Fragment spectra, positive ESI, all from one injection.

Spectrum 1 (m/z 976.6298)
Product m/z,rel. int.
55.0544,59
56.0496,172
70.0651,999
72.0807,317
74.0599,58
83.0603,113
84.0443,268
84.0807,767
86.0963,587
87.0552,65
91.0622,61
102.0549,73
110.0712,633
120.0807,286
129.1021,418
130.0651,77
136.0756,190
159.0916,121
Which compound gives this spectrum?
By mass alone: 159.0916 C10H11N2+, 136.0756 C8H10NO+, 130.0651 C9H8N+, 110.0712 C5H8N3+, 102.0549 C4H8NO2+, 87.0552 C3H7N2O+, 86.0963 C5H12N+, 84.0807 C5H10N+, 84.0443 C4H6NO+, 83.0603 C4H7N2+, 74.0599 C3H8NO+, 72.0807 C4H10N+, 70.0651 C4H8N+, 56.0496 C3H6N+, 55.0544 C4H7+. Possible markers: 136.0756 (tyrosine immonium), 110.0712 (histidine immonium), 86.0963 (leucine or isoleucine immonium). Retention time: 5.3 min.

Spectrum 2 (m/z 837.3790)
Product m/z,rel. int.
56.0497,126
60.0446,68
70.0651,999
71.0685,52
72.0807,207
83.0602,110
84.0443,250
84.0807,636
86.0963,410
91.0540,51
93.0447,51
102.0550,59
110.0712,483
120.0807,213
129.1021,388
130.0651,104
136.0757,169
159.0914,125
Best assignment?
By mass alone: 159.0914 C10H11N2+, 136.0757 C8H10NO+, 130.0651 C9H8N+, 110.0712 C5H8N3+, 102.0550 C4H8NO2+, 93.0447 C5H5N2+, 91.0540 C7H7+, 86.0963 C5H12N+, 84.0807 C5H10N+, 84.0443 C4H6NO+, 83.0602 C4H7N2+, 72.0807 C4H10N+, 70.0651 C4H8N+, 60.0446 C2H6NO+, 56.0497 C3H6N+. Possible markers: 136.0757 (tyrosine immonium), 110.0712 (histidine immonium), 86.0963 (leucine or isoleucine immonium). Retention time: 5.4 min.

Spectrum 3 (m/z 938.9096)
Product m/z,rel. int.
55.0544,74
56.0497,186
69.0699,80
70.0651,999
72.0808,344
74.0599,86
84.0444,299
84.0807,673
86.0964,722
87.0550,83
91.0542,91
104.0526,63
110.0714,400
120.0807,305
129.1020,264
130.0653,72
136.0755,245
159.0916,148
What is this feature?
By mass alone: 159.0916 C10H11N2+, 136.0755 C8H10NO+, 130.0653 C9H8N+, 110.0714 C5H8N3+, 91.0542 C7H7+, 87.0550 C3H7N2O+, 86.0964 C5H12N+, 84.0807 C5H10N+, 84.0444 C4H6NO+, 74.0599 C3H8NO+, 72.0808 C4H10N+, 70.0651 C4H8N+, 69.0699 C5H9+, 56.0497 C3H6N+, 55.0544 C4H7+. Possible markers: 136.0755 (tyrosine immonium), 110.0714 (histidine immonium), 86.0964 (leucine or isoleucine immonium). Retention time: 5.3 min.

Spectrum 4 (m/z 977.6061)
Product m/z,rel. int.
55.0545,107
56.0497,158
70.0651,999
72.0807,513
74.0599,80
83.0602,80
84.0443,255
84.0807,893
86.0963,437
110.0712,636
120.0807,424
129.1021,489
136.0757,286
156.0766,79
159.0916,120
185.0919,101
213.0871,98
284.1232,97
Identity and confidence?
By mass alone: 159.0916 C10H11N2+, 156.0766 C6H10N3O2+, 136.0757 C8H10NO+, 110.0712 C5H8N3+, 86.0963 C5H12N+, 84.0807 C5H10N+, 84.0443 C4H6NO+, 83.0602 C4H7N2+, 74.0599 C3H8NO+, 72.0807 C4H10N+, 70.0651 C4H8N+, 56.0497 C3H6N+, 55.0545 C4H7+. Possible markers: 136.0757 (tyrosine immonium), 110.0712 (histidine immonium), 86.0963 (leucine or isoleucine immonium). Retention time: 5.4 min.

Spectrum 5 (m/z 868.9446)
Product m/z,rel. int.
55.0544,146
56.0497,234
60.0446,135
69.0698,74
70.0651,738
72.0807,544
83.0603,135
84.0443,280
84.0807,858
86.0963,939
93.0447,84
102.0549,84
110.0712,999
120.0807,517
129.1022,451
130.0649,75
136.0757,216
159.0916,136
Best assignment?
By mass alone: 159.0916 C10H11N2+, 136.0757 C8H10NO+, 130.0649 C9H8N+, 110.0712 C5H8N3+, 102.0549 C4H8NO2+, 93.0447 C5H5N2+, 86.0963 C5H12N+, 84.0807 C5H10N+, 84.0443 C4H6NO+, 83.0603 C4H7N2+, 72.0807 C4H10N+, 70.0651 C4H8N+, 69.0698 C5H9+, 60.0446 C2H6NO+, 56.0497 C3H6N+, 55.0544 C4H7+. Possible markers: 136.0757 (tyrosine immonium), 110.0712 (histidine immonium), 86.0963 (leucine or isoleucine immonium). Retention time: 5.0 min.

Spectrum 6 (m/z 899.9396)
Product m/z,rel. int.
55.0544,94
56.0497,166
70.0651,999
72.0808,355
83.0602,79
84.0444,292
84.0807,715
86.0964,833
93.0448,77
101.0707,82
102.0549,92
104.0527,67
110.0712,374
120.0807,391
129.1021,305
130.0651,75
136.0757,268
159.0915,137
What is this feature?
By mass alone: 159.0915 C10H11N2+, 136.0757 C8H10NO+, 130.0651 C9H8N+, 110.0712 C5H8N3+, 102.0549 C4H8NO2+, 101.0707 C4H9N2O+, 93.0448 C5H5N2+, 86.0964 C5H12N+, 84.0807 C5H10N+, 84.0444 C4H6NO+, 83.0602 C4H7N2+, 72.0808 C4H10N+, 70.0651 C4H8N+, 56.0497 C3H6N+, 55.0544 C4H7+. Possible markers: 136.0757 (tyrosine immonium), 110.0712 (histidine immonium), 86.0964 (leucine or isoleucine immonium). Retention time: 5.3 min.

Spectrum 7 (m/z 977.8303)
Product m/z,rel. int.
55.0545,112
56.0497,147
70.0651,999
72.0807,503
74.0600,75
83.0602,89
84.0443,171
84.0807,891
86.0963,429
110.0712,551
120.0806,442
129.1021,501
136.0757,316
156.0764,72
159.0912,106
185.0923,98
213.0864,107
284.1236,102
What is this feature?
By mass alone: 159.0912 C10H11N2+, 156.0764 C6H10N3O2+, 136.0757 C8H10NO+, 110.0712 C5H8N3+, 86.0963 C5H12N+, 84.0807 C5H10N+, 84.0443 C4H6NO+, 83.0602 C4H7N2+, 74.0600 C3H8NO+, 72.0807 C4H10N+, 70.0651 C4H8N+, 56.0497 C3H6N+, 55.0545 C4H7+. Possible markers: 136.0757 (tyrosine immonium), 110.0712 (histidine immonium), 86.0963 (leucine or isoleucine immonium). Retention time: 5.3 min.

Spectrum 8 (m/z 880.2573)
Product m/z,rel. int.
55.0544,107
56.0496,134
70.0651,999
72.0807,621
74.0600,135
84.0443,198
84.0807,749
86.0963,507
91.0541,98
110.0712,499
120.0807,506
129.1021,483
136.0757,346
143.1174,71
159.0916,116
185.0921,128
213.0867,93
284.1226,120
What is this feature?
By mass alone: 159.0916 C10H11N2+, 136.0757 C8H10NO+, 110.0712 C5H8N3+, 91.0541 C7H7+, 86.0963 C5H12N+, 84.0807 C5H10N+, 84.0443 C4H6NO+, 74.0600 C3H8NO+, 72.0807 C4H10N+, 70.0651 C4H8N+, 56.0496 C3H6N+, 55.0544 C4H7+. Possible markers: 136.0757 (tyrosine immonium), 110.0712 (histidine immonium), 86.0963 (leucine or isoleucine immonium). Retention time: 5.4 min.

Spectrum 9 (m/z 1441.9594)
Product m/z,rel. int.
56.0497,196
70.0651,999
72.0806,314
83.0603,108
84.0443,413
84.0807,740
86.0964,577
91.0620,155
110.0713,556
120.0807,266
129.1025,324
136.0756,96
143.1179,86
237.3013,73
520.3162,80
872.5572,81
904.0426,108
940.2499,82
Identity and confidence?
By mass alone: 143.1179 C7H15N2O+, 136.0756 C8H10NO+, 110.0713 C5H8N3+, 86.0964 C5H12N+, 84.0807 C5H10N+, 84.0443 C4H6NO+, 83.0603 C4H7N2+, 72.0806 C4H10N+, 70.0651 C4H8N+, 56.0497 C3H6N+. Possible markers: 110.0713 (histidine immonium), 86.0964 (leucine or isoleucine immonium), 84.0807 (lysine or pipecolate immonium). Retention time: 5.3 min.

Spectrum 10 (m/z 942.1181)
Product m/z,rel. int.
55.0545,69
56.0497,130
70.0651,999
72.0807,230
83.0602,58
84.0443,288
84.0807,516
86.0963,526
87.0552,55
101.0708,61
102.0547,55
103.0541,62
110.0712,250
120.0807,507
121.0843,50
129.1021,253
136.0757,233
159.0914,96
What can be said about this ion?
By mass alone: 159.0914 C10H11N2+, 136.0757 C8H10NO+, 110.0712 C5H8N3+, 103.0541 C8H7+, 102.0547 C4H8NO2+, 101.0708 C4H9N2O+, 87.0552 C3H7N2O+, 86.0963 C5H12N+, 84.0807 C5H10N+, 84.0443 C4H6NO+, 83.0602 C4H7N2+, 72.0807 C4H10N+, 70.0651 C4H8N+, 56.0497 C3H6N+, 55.0545 C4H7+. Possible markers: 136.0757 (tyrosine immonium), 110.0712 (histidine immonium), 86.0963 (leucine or isoleucine immonium). Retention time: 5.3 min.

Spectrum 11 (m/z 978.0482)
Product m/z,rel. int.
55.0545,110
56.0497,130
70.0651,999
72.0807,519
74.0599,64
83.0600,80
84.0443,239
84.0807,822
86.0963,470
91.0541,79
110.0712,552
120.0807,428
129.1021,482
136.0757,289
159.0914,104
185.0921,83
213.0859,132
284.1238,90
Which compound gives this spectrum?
By mass alone: 159.0914 C10H11N2+, 136.0757 C8H10NO+, 110.0712 C5H8N3+, 91.0541 C7H7+, 86.0963 C5H12N+, 84.0807 C5H10N+, 84.0443 C4H6NO+, 83.0600 C4H7N2+, 74.0599 C3H8NO+, 72.0807 C4H10N+, 70.0651 C4H8N+, 56.0497 C3H6N+, 55.0545 C4H7+. Possible markers: 136.0757 (tyrosine immonium), 110.0712 (histidine immonium), 86.0963 (leucine or isoleucine immonium). Retention time: 5.4 min.

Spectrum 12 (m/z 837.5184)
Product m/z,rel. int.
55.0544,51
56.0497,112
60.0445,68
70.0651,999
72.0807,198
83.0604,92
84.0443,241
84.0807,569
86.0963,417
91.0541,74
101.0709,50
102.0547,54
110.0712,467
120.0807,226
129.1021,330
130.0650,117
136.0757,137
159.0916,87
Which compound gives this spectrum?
By mass alone: 159.0916 C10H11N2+, 136.0757 C8H10NO+, 130.0650 C9H8N+, 110.0712 C5H8N3+, 102.0547 C4H8NO2+, 91.0541 C7H7+, 86.0963 C5H12N+, 84.0807 C5H10N+, 84.0443 C4H6NO+, 83.0604 C4H7N2+, 72.0807 C4H10N+, 70.0651 C4H8N+, 60.0445 C2H6NO+, 56.0497 C3H6N+, 55.0544 C4H7+. Possible markers: 110.0712 (histidine immonium), 86.0963 (leucine or isoleucine immonium), 84.0807 (lysine or pipecolate immonium). Retention time: 5.3 min.

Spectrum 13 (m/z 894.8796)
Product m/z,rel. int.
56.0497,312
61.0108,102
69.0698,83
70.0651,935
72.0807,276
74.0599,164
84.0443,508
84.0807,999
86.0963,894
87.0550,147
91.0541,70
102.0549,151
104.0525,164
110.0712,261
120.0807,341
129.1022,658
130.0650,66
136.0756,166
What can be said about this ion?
By mass alone: 136.0756 C8H10NO+, 130.0650 C9H8N+, 110.0712 C5H8N3+, 102.0549 C4H8NO2+, 91.0541 C7H7+, 87.0550 C3H7N2O+, 86.0963 C5H12N+, 84.0807 C5H10N+, 84.0443 C4H6NO+, 74.0599 C3H8NO+, 72.0807 C4H10N+, 70.0651 C4H8N+, 69.0698 C5H9+, 56.0497 C3H6N+. Possible markers: 136.0756 (tyrosine immonium), 110.0712 (histidine immonium), 86.0963 (leucine or isoleucine immonium). Retention time: 5.4 min.

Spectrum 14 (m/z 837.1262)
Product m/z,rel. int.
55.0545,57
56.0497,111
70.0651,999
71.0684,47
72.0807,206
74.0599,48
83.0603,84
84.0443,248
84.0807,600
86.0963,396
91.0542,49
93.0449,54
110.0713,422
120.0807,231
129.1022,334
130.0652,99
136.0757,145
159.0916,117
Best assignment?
By mass alone: 159.0916 C10H11N2+, 136.0757 C8H10NO+, 130.0652 C9H8N+, 110.0713 C5H8N3+, 93.0449 C5H5N2+, 86.0963 C5H12N+, 84.0807 C5H10N+, 84.0443 C4H6NO+, 83.0603 C4H7N2+, 72.0807 C4H10N+, 70.0651 C4H8N+, 56.0497 C3H6N+, 55.0545 C4H7+. Possible markers: 110.0713 (histidine immonium), 86.0963 (leucine or isoleucine immonium), 84.0807 (lysine or pipecolate immonium). Retention time: 5.2 min.

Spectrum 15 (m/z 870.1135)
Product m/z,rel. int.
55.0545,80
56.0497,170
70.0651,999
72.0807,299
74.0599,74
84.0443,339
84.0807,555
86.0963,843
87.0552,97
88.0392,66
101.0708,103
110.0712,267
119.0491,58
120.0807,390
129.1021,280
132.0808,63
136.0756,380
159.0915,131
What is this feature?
By mass alone: 159.0915 C10H11N2+, 136.0756 C8H10NO+, 132.0808 C9H10N+, 110.0712 C5H8N3+, 101.0708 C4H9N2O+, 88.0392 C3H6NO2+, 87.0552 C3H7N2O+, 86.0963 C5H12N+, 84.0807 C5H10N+, 84.0443 C4H6NO+, 74.0599 C3H8NO+, 72.0807 C4H10N+, 70.0651 C4H8N+, 56.0497 C3H6N+, 55.0545 C4H7+. Possible markers: 136.0756 (tyrosine immonium), 110.0712 (histidine immonium), 86.0963 (leucine or isoleucine immonium). Retention time: 5.1 min.

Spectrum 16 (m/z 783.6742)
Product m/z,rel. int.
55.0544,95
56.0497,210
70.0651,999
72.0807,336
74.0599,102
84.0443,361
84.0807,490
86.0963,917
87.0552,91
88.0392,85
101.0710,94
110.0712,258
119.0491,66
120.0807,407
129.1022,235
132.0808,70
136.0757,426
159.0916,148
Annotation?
By mass alone: 159.0916 C10H11N2+, 136.0757 C8H10NO+, 132.0808 C9H10N+, 110.0712 C5H8N3+, 101.0710 C4H9N2O+, 88.0392 C3H6NO2+, 87.0552 C3H7N2O+, 86.0963 C5H12N+, 84.0807 C5H10N+, 84.0443 C4H6NO+, 74.0599 C3H8NO+, 72.0807 C4H10N+, 70.0651 C4H8N+, 56.0497 C3H6N+, 55.0544 C4H7+. Possible markers: 136.0757 (tyrosine immonium), 110.0712 (histidine immonium), 86.0963 (leucine or isoleucine immonium). Retention time: 5.4 min.

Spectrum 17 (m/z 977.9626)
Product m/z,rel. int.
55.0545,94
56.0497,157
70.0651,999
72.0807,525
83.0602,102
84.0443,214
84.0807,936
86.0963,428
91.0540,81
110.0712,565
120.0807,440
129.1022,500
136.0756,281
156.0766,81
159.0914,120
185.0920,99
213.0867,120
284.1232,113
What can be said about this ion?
By mass alone: 159.0914 C10H11N2+, 156.0766 C6H10N3O2+, 136.0756 C8H10NO+, 110.0712 C5H8N3+, 91.0540 C7H7+, 86.0963 C5H12N+, 84.0807 C5H10N+, 84.0443 C4H6NO+, 83.0602 C4H7N2+, 72.0807 C4H10N+, 70.0651 C4H8N+, 56.0497 C3H6N+, 55.0545 C4H7+. Possible markers: 136.0756 (tyrosine immonium), 110.0712 (histidine immonium), 86.0963 (leucine or isoleucine immonium). Retention time: 5.3 min.

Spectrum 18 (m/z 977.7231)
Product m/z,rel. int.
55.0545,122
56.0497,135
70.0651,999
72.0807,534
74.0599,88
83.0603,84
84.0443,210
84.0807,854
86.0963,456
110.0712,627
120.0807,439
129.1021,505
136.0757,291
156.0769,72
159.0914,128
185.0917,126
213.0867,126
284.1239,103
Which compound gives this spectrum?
By mass alone: 159.0914 C10H11N2+, 156.0769 C6H10N3O2+, 136.0757 C8H10NO+, 110.0712 C5H8N3+, 86.0963 C5H12N+, 84.0807 C5H10N+, 84.0443 C4H6NO+, 83.0603 C4H7N2+, 74.0599 C3H8NO+, 72.0807 C4H10N+, 70.0651 C4H8N+, 56.0497 C3H6N+, 55.0545 C4H7+. Possible markers: 136.0757 (tyrosine immonium), 110.0712 (histidine immonium), 86.0963 (leucine or isoleucine immonium). Retention time: 5.4 min.

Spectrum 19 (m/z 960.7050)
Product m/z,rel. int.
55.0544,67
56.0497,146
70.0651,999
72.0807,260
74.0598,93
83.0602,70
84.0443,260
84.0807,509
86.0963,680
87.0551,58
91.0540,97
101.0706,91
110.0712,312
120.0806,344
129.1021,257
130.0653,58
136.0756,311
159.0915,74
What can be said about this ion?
By mass alone: 159.0915 C10H11N2+, 136.0756 C8H10NO+, 130.0653 C9H8N+, 110.0712 C5H8N3+, 101.0706 C4H9N2O+, 91.0540 C7H7+, 87.0551 C3H7N2O+, 86.0963 C5H12N+, 84.0807 C5H10N+, 84.0443 C4H6NO+, 83.0602 C4H7N2+, 74.0598 C3H8NO+, 72.0807 C4H10N+, 70.0651 C4H8N+, 56.0497 C3H6N+, 55.0544 C4H7+. Possible markers: 136.0756 (tyrosine immonium), 110.0712 (histidine immonium), 86.0963 (leucine or isoleucine immonium). Retention time: 5.2 min.

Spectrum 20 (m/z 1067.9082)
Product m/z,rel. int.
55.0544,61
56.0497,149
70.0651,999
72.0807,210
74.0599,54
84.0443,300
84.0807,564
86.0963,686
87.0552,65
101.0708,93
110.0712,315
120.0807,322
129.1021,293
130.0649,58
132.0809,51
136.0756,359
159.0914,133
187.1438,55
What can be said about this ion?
By mass alone: 159.0914 C10H11N2+, 136.0756 C8H10NO+, 132.0809 C9H10N+, 130.0649 C9H8N+, 110.0712 C5H8N3+, 101.0708 C4H9N2O+, 87.0552 C3H7N2O+, 86.0963 C5H12N+, 84.0807 C5H10N+, 84.0443 C4H6NO+, 74.0599 C3H8NO+, 72.0807 C4H10N+, 70.0651 C4H8N+, 56.0497 C3H6N+, 55.0544 C4H7+. Possible markers: 136.0756 (tyrosine immonium), 110.0712 (histidine immonium), 86.0963 (leucine or isoleucine immonium). Retention time: 5.1 min.

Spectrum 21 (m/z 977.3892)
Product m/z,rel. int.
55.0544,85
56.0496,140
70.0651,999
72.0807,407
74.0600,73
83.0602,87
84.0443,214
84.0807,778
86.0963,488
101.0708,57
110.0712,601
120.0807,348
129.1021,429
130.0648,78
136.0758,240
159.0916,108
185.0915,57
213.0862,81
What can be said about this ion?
By mass alone: 159.0916 C10H11N2+, 136.0758 C8H10NO+, 130.0648 C9H8N+, 110.0712 C5H8N3+, 101.0708 C4H9N2O+, 86.0963 C5H12N+, 84.0807 C5H10N+, 84.0443 C4H6NO+, 83.0602 C4H7N2+, 74.0600 C3H8NO+, 72.0807 C4H10N+, 70.0651 C4H8N+, 56.0496 C3H6N+, 55.0544 C4H7+. Possible markers: 136.0758 (tyrosine immonium), 110.0712 (histidine immonium), 86.0963 (leucine or isoleucine immonium). Retention time: 5.4 min.

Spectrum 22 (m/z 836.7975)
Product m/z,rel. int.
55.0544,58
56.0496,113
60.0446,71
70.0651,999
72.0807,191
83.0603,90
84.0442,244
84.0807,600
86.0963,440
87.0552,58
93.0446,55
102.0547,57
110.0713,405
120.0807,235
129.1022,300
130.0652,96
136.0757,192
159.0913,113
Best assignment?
By mass alone: 159.0913 C10H11N2+, 136.0757 C8H10NO+, 130.0652 C9H8N+, 110.0713 C5H8N3+, 102.0547 C4H8NO2+, 93.0446 C5H5N2+, 87.0552 C3H7N2O+, 86.0963 C5H12N+, 84.0807 C5H10N+, 84.0442 C4H6NO+, 83.0603 C4H7N2+, 72.0807 C4H10N+, 70.0651 C4H8N+, 60.0446 C2H6NO+, 56.0496 C3H6N+, 55.0544 C4H7+. Possible markers: 136.0757 (tyrosine immonium), 110.0713 (histidine immonium), 86.0963 (leucine or isoleucine immonium). Retention time: 5.1 min.

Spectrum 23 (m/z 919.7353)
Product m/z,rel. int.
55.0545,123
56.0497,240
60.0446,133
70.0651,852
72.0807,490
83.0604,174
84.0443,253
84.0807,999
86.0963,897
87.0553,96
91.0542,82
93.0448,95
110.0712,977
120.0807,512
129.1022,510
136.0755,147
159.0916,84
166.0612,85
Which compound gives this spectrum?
By mass alone: 159.0916 C10H11N2+, 136.0755 C8H10NO+, 110.0712 C5H8N3+, 93.0448 C5H5N2+, 91.0542 C7H7+, 87.0553 C3H7N2O+, 86.0963 C5H12N+, 84.0807 C5H10N+, 84.0443 C4H6NO+, 83.0604 C4H7N2+, 72.0807 C4H10N+, 70.0651 C4H8N+, 60.0446 C2H6NO+, 56.0497 C3H6N+, 55.0545 C4H7+. Possible markers: 110.0712 (histidine immonium), 86.0963 (leucine or isoleucine immonium), 84.0807 (lysine or pipecolate immonium). Retention time: 5.2 min.

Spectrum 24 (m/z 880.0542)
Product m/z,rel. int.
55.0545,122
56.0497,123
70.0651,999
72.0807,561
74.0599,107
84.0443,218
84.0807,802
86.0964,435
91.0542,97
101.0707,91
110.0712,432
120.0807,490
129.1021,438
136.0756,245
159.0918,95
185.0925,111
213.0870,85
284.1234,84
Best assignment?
By mass alone: 159.0918 C10H11N2+, 136.0756 C8H10NO+, 110.0712 C5H8N3+, 101.0707 C4H9N2O+, 91.0542 C7H7+, 86.0964 C5H12N+, 84.0807 C5H10N+, 84.0443 C4H6NO+, 74.0599 C3H8NO+, 72.0807 C4H10N+, 70.0651 C4H8N+, 56.0497 C3H6N+, 55.0545 C4H7+. Possible markers: 136.0756 (tyrosine immonium), 110.0712 (histidine immonium), 86.0964 (leucine or isoleucine immonium). Retention time: 5.4 min.

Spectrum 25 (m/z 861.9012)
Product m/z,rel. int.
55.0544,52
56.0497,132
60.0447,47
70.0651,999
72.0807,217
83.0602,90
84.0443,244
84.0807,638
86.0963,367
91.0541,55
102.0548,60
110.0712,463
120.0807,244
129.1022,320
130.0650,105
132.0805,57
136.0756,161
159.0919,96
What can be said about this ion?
By mass alone: 159.0919 C10H11N2+, 136.0756 C8H10NO+, 132.0805 C9H10N+, 130.0650 C9H8N+, 110.0712 C5H8N3+, 102.0548 C4H8NO2+, 91.0541 C7H7+, 86.0963 C5H12N+, 84.0807 C5H10N+, 84.0443 C4H6NO+, 83.0602 C4H7N2+, 72.0807 C4H10N+, 70.0651 C4H8N+, 56.0497 C3H6N+, 55.0544 C4H7+. Possible markers: 136.0756 (tyrosine immonium), 110.0712 (histidine immonium), 86.0963 (leucine or isoleucine immonium). Retention time: 5.3 min.

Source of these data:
Organism or sample type: Mus musculus
MS platform: Q Exactive
Study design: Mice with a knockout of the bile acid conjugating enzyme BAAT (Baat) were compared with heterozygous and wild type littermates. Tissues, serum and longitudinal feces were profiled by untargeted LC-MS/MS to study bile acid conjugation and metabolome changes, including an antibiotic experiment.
Material: liver
Extract: 70% methanol
Project: BAAT knockout mouse metabolome
Keywords: Mouse, bile acid, BAAT
